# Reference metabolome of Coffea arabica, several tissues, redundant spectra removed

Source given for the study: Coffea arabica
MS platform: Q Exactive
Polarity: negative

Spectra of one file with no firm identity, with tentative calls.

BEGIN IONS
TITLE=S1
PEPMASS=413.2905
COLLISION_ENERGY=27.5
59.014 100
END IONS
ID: Likely formula C23H42O6 ([M-H]-, ion C23H41O6-). Confidence 0.90.
Assigned peaks: 59.014 = C2H3O2-

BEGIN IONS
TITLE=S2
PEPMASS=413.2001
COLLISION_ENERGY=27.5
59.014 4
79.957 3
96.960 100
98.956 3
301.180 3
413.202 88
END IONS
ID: Ranked ion formulas (unconfirmed): C21H33O6S- 0.33. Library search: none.

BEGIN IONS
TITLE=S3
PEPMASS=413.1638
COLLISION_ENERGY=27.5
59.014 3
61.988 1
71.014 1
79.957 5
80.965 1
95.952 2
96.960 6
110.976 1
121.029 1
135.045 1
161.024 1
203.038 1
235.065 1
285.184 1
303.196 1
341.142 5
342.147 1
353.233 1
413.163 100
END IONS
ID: Likely formula C20H30O7S ([M-H]-, ion C20H29O7S-). Confidence 0.75.
Assigned peaks: 413.163 = C20H29O7S- (precursor); 303.196 = C19H27O3-; 235.065 = C9H15O5S-; 203.038 = C8H11O4S-; 161.024 = C9H5O3-; 135.045 = C8H7O2-; 121.029 = C7H5O2-; 110.976 = CH3O4S-; 96.960 = HO4S-; 80.965 = HO3S-; 71.014 = C3H3O2-; 59.014 = C2H3O2-

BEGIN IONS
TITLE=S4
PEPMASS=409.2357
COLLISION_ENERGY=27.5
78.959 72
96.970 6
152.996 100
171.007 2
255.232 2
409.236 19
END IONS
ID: Probably LPA 16:0, C19H39O7P, as [M-H]-. Confidence 0.84.
Assigned peaks: 409.236 = C19H38O7P- (precursor); 152.996 = C3H6O5P-; 96.970 = H2O4P-; 78.959 = O3P-

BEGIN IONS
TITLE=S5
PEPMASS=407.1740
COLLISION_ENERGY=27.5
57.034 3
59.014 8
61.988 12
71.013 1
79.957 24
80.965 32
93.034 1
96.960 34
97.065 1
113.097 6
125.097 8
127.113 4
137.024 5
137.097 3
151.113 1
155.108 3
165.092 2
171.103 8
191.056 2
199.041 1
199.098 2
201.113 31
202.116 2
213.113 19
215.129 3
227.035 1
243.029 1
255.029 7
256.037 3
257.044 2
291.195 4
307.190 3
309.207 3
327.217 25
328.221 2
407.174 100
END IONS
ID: Losses from the precursor: SO3 to 327.217. Low-mass fragments fit 171.103 C9H15O3-, 155.108 C9H15O2-, 137.024 C7H5O3-, 125.097 C8H13O-, 113.097 C7H13O-, 59.014 C2H3O2-, 57.034 C3H5O-. Ranked ion formulas (unconfirmed): C18H31O8S- 0.17. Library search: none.

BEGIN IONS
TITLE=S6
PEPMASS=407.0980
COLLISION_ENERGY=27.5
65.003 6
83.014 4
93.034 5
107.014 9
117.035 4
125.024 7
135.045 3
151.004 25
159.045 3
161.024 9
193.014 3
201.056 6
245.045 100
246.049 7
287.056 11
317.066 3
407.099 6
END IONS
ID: [M-H]- of C19H20O10; a weak lead is O=C(c1cccc(O)c1)c1c(O)cc(O)cc1OC1OC(CO)C(O)C(O)C1O or something close to it. Confidence 0.52.
Possible structures for C19H20O10 [M-H]- (probability): O=C(c1cccc(O)c1)c1c(O)cc(O)cc1OC1OC(CO)C(O)C(O)C1O, p=10%; other, p=90%
Assigned peaks: 407.099 = C19H19O10- (precursor); 287.056 = C15H11O6-; 245.045 = C13H9O5-; 201.056 = C12H9O3-; 161.024 = C9H5O3-; 125.024 = C6H5O3-; 93.034 = C6H5O-; 83.014 = C4H3O2-; 65.003 = C4HO-

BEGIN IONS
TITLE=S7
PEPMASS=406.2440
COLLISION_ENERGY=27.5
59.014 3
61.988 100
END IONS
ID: Ranked ion formulas (unconfirmed): C19H36NO8- 0.55. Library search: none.

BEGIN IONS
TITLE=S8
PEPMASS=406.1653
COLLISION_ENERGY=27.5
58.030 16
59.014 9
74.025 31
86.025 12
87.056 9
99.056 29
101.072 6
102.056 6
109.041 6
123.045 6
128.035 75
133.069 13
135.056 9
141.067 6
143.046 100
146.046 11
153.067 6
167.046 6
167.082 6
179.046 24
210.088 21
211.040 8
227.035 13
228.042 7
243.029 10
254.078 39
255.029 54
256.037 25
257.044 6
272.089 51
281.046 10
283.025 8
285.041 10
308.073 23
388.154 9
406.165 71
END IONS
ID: [M-H]- of C16H29N3O7S; a weak lead is CCCCCC(O)SCC(NC(=O)CCC(N)C(=O)O)C(=O)NCC(=O)O or something close to it. Confidence 0.52.
Assigned peaks: 406.165 = C16H28N3O7S- (precursor); 308.073 = C15H16O5S-•; 281.046 = C8H13N2O7S-; 272.089 = C10H14N3O6-; 257.044 = C6H13N2O7S-; 255.029 = C6H11N2O7S-; 254.078 = C10H12N3O5-; 243.029 = C5H11N2O7S-; 227.035 = C5H11N2O6S-; 210.088 = C9H12N3O3-; 179.046 = C8H7N2O3-; 167.082 = C8H11N2O2-; 167.046 = C7H7N2O3-; 153.067 = C7H9N2O2-; 146.046 = C5H8NO4-; 143.046 = C5H7N2O3-; 141.067 = C6H9N2O2-; 135.056 = C7H7N2O-; 133.069 = C6H13OS-; 128.035 = C5H6NO3-; 123.045 = C7H7O2-; 109.041 = C5H5N2O-; 102.056 = C4H8NO2-; 101.072 = C4H9N2O-; 99.056 = C4H7N2O-; 87.056 = C3H7N2O-; 86.025 = C3H4NO2-; 74.025 = C2H4NO2-; 59.014 = C2H3O2-; 58.030 = C2H4NO-

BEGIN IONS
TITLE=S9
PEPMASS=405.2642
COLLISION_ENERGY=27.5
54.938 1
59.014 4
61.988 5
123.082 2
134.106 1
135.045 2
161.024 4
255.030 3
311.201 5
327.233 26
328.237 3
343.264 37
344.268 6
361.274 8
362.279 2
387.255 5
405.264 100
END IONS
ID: The ion is C24H37O5-.

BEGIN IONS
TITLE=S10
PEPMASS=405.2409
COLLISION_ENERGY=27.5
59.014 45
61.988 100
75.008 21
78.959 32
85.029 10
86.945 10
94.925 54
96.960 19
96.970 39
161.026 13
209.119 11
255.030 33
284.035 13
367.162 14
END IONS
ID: Low-mass fragments fit 85.029 C4H5O2-, 75.008 C2H3O3-, 59.014 C2H3O2-. Formula: undetermined. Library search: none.

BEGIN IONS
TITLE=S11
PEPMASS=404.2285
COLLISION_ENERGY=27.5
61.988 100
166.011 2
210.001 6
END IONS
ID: Tentative composition C19H34NO8-. Confidence 0.81.

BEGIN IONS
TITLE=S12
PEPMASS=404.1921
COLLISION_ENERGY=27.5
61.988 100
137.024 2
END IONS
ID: Ranked ion formulas (unconfirmed): C18H30NO9- 0.82. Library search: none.

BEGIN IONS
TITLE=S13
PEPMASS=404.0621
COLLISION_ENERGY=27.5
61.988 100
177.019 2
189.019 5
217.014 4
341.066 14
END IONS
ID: Formula: undetermined. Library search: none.

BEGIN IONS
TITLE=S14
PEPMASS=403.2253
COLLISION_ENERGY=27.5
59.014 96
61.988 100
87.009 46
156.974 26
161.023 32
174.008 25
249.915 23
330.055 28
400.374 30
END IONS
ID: Low-mass fragments fit 87.009 C3H3O3-, 59.014 C2H3O2-. Formula: undetermined. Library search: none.

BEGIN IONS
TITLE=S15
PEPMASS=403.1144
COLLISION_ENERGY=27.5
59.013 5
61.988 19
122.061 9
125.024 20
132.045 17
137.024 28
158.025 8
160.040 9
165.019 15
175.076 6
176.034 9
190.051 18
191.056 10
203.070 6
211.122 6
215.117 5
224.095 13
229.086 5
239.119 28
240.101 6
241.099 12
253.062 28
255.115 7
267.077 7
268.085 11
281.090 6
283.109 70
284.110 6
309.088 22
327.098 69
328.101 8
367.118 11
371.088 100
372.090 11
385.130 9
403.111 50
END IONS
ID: Losses from the precursor: CH4O to 371.088. Ranked ion formulas (unconfirmed): C19H19N2O8- 0.73. If C19H19N2O8-: fragment formulas: 371.088 C18H15N2O7-, 327.098 C17H15N2O5-, 309.088 C17H13N2O4-, 283.109 C16H15N2O3-, 255.115 C15H15N2O2-, 253.062 C14H9N2O3-, 241.099 C14H13N2O2-, 239.119 C15H15N2O-, 191.056 C7H11O6-, 190.051 C10H8NO3-, 175.076 C11H11O2-, 165.019 C8H5O4-, 160.040 C9H6NO2-, 137.024 C7H5O3-, 132.045 C8H6NO-, 125.024 C6H5O3-, 122.061 C7H8NO-, 59.013 C2H3O2-. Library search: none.

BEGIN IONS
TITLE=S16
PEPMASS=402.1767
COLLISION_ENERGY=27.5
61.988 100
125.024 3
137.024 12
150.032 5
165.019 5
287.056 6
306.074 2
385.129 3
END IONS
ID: Ranked ion formulas (unconfirmed): C18H28NO9- 0.86. If C18H28NO9-: fragments: 165.019 C8H5O4-, 137.024 C7H5O3-. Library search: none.
